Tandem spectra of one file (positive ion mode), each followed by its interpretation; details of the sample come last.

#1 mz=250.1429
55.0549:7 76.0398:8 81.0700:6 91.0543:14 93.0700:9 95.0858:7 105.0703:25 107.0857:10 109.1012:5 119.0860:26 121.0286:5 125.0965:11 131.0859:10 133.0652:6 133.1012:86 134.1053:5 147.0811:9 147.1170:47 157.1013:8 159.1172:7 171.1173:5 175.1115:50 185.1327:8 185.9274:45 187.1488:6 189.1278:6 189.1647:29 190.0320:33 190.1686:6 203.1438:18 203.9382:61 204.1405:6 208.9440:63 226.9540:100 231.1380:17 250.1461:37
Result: Ion formula probably C14H20NO3+. Observed at 3.6 min.

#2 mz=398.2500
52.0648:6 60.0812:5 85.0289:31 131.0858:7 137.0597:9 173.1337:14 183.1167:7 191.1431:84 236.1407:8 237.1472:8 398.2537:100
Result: Small ions: 131.0858 C10H11+, 85.0289 C4H5O2+, 60.0812 C3H10N+. Possible markers: 85.0289 (the acylcarnitine marker). No confident formula. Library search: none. Observed at 3.5 min.

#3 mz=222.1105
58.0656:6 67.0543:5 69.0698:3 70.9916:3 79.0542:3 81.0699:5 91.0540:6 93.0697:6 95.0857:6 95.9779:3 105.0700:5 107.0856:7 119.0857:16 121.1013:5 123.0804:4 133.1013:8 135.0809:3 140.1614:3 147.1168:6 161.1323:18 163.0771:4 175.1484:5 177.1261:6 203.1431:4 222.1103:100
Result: Composition C10H17NNaO3+; not identified further. This ion alone may not settle the call. Estimated probability 0.98. Observed at 3.5 min.
Peak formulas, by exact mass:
  222.1103: C10H17NNaO3+ precursor
  135.0809: C9H11O+ (CH6NNaO2 lost)
  133.1013: C10H13+ (H4NNaO3 lost)
  123.0804: C8H11O+ (C2H6NNaO2 lost)
  121.1013: C9H13+
  119.0857: C9H11+
  107.0856: C8H11+
  105.0700: C8H9+
  95.0857: C7H11+
  93.0697: C7H9+
  91.0540: C7H7+
  81.0699: C6H9+
  79.0542: C6H7+
  69.0698: C5H9+
  67.0543: C5H7+
  58.0656: C3H8N+

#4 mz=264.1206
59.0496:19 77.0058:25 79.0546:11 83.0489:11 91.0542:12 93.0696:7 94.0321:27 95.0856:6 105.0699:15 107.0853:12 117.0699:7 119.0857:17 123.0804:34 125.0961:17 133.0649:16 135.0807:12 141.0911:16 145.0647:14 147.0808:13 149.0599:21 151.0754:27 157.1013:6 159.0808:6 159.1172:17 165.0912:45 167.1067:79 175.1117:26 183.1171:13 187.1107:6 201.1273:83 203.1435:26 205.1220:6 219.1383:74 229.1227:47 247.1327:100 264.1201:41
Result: Small ions: 141.0911 C8H13O2+, 135.0807 C9H11O+, 125.0961 C8H13O+, 123.0804 C8H11O+, 119.0857 C9H11+, 107.0853 C8H11+, 105.0699 C8H9+, 95.0856 C7H11+, 93.0696 C7H9+, 91.0542 C7H7+, 79.0546 C6H7+, 59.0496 C3H7O+. No confident formula. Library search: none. Observed at 3.4 min.

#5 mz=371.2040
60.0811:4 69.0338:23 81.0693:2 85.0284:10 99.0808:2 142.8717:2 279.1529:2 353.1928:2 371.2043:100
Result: Small ions: 99.0808 C6H11O+, 85.0284 C4H5O2+, 81.0693 C6H9+, 69.0338 C4H5O+, 60.0811 C3H10N+. Possible markers: 85.0284 (the acylcarnitine marker). No confident formula. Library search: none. Observed at 3.4 min.

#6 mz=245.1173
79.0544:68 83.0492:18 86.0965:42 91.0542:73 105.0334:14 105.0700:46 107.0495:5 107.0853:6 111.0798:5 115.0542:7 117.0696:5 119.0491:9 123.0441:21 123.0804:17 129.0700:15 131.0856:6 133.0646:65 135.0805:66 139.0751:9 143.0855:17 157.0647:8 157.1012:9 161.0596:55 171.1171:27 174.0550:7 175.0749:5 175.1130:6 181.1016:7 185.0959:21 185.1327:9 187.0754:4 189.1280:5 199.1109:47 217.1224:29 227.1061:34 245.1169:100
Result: Precursor loses H2O to 227.1061, CO to 217.1224, CH2O2 to 199.1109, C2H2O3 to 171.1171. Small ions: 171.1171 C13H15+, 157.1012 C12H13+, 143.0855 C11H11+, 135.0805 C9H11O+, 131.0856 C10H11+, 129.0700 C10H9+, 123.0804 C8H11O+, 123.0441 C7H7O2+, 117.0696 C9H9+, 115.0542 C9H7+, 107.0853 C8H11+, 107.0495 C7H7O+, 105.0700 C8H9+, 91.0542 C7H7+, 86.0965 C5H12N+, 83.0492 C5H7O+, 79.0544 C6H7+. Possible markers: 91.0542 (benzyl or tropylium), 86.0965 (leucine or isoleucine immonium). No confident formula. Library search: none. Observed at 3.4 min.

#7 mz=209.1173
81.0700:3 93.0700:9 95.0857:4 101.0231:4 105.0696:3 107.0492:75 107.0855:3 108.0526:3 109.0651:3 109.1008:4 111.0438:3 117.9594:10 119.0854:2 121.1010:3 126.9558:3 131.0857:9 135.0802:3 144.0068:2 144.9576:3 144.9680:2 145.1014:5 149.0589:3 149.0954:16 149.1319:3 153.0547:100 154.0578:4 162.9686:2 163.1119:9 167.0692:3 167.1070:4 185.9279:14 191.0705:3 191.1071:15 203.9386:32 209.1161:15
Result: Likely formula C12H16O3 ([M+H]+, ion C12H17O3+). Estimated probability 0.82. Observed at 3.5 min.
Peak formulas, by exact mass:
  209.1161: C12H17O3+ precursor
  191.1071: C12H15O2+ (H2O lost)
  167.1070: C10H15O2+ (C2H2O lost)
  163.1119: C11H15O+ (CH2O2 lost)
  153.0547: C8H9O3+ (C4H8 lost)
  149.0954: C10H13O+ (C2H4O2 lost)
  145.1014: C11H13+ (CH2O2 + H2O lost)
  131.0857: C10H11+ (C2H6O3 lost)
  107.0492: C7H7O+
  93.0700: C7H9+

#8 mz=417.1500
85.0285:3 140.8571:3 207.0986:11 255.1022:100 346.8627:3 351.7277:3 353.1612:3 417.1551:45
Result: Ranked ion formulas (unconfirmed): C20H26NaO8+ 0.18. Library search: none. Observed at 3.5 min.

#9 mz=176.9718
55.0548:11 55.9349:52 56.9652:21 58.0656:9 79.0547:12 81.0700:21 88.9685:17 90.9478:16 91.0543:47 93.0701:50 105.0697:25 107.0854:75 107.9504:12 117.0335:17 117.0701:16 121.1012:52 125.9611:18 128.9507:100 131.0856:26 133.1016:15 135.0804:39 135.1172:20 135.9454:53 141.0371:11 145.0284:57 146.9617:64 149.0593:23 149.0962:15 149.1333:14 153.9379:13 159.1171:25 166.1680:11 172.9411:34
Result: Likely inorganic or metal-containing ion. This scan alone may not settle the call. Estimated probability 0.78. Observed at 3.6 min.

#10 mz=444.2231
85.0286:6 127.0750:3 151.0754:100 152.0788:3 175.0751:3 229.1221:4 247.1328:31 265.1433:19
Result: Ion formula probably C21H34NO9+. Estimated probability 0.68. Observed at 3.4 min.
Peak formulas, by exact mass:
  265.1433: C15H21O4+
  247.1328: C15H19O3+
  151.0754: C9H11O2+
  85.0286: C4H5O2+
Chance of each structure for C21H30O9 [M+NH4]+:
  gamma-CEHC Glc, Cc1c(OC2OC(CO)C(O)C(O)C2O)cc2c(c1C)OC(C)(CCC(=O)O)CC2 (0.14)
  other (0.86)

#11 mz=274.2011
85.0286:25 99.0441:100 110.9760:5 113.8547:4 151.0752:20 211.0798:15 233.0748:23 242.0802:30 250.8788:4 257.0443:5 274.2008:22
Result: Ion formula probably C14H28NO4+. Estimated probability 0.77. Observed at 3.4 min.
Peak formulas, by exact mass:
  274.2008: C14H28NO4+ precursor
  99.0441: C5H7O2+
  85.0286: C4H5O2+

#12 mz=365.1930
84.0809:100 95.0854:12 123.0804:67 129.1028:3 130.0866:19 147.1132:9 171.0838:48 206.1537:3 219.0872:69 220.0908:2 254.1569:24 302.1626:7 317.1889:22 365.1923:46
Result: Likely formula C16H32N2O3S2 ([M+H]+, ion C16H33N2O3S2+). Likely class: Carboxylic acids and derivatives. Estimated probability 0.78. Observed at 3.5 min.
Peak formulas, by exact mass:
  365.1923: C16H33N2O3S2+ precursor
  317.1889: C15H29N2O3S+ (CH4S lost)
  254.1569: C14H24NOS+
  219.0872: C10H19OS2+
  171.0838: C9H15OS+
  147.1132: C6H15N2O2+
  130.0866: C6H12NO2+
  123.0804: C8H11O+
  95.0854: C7H11+
  84.0809: C5H10N+
Chance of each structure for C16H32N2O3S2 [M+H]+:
  CSCCC(CCCCC(=O)NCCCCC(N)C(=O)O)SC (in silico) (0.18)
  other (0.82)

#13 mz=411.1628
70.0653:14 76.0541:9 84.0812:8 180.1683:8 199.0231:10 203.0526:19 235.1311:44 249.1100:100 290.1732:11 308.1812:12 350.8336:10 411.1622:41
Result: Precursor loses C6H10O5 to 249.1100, C6H8O6 to 235.1311. Small ions: 84.0812 C5H10N+, 70.0653 C4H8N+. No confident formula. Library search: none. Observed at 3.4 min.

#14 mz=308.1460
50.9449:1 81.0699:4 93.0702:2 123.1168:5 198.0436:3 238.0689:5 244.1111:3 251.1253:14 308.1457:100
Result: Ranked ion formulas (unconfirmed): C12H26N3O2S2+ 0.72. If right, neutral C12H25N3O2S2, [M+H]+. Assuming C12H26N3O2S2+: fragment formulas: 251.1253 C10H23N2OS2+, 244.1111 C10H18N3O2S+, 238.0689 C7H16N3O2S2+, 123.1168 C9H15+, 93.0702 C7H9+, 81.0699 C6H9+. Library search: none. Observed at 3.4 min.

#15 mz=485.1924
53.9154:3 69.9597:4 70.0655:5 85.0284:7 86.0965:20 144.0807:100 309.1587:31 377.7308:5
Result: Small ions: 144.0807 C10H10N+, 86.0965 C5H12N+, 85.0284 C4H5O2+. Possible markers: 86.0965 (leucine or isoleucine immonium). Ranked ion formulas (unconfirmed): C25H29N2O8+ 0.36. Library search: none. Observed at 3.5 min.

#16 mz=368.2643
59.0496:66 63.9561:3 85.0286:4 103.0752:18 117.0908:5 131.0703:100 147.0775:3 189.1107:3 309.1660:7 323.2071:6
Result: Ranked ion formulas (unconfirmed): C17H38NO7+ 0.82. If right, neutral C17H34O7, [M+NH4]+. Assuming C17H38NO7+: fragments: 323.2071 C15H31O7+, 131.0703 C6H11O3+, 117.0908 C6H13O2+, 103.0752 C5H11O2+, 85.0286 C4H5O2+, 59.0496 C3H7O+. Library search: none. Observed at 3.4 min.

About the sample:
Sample origin: Mus musculus
Instrument: Q Exactive
Study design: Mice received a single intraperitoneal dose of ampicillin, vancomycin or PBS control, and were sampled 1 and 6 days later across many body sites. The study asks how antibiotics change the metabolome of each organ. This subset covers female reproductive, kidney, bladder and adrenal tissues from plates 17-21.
Material: kidney
Extract: methanol-water (1:1)
Sex: female
Method: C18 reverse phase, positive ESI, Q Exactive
Data set: ABX 3D Mouse Plates 17-21
Keywords: Antibiotics, mouse models
